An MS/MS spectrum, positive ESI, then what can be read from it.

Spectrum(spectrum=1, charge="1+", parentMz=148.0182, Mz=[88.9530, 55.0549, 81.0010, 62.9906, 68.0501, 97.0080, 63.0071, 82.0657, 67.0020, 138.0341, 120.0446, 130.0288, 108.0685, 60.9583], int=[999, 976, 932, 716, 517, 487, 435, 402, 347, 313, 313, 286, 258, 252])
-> By mass alone: 68.0501 C4H6N+, 55.0549 C4H7+. Formula: undetermined. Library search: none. Retention 1496 s.

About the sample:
Organism: Arabidopsis thaliana
Mass spectrometer: Q Exactive
Run details: method: C18 reverse phase, positive ESI, Q Exactive; extract: methanol-water (1:1); genotype: sulfotransferase 2a mutant; treatment: wounding; time: 0 h after wounding; material: leaves; setting: far-red enriched light
Study: Athaliana WT mutant 0-6h positive mode
Repository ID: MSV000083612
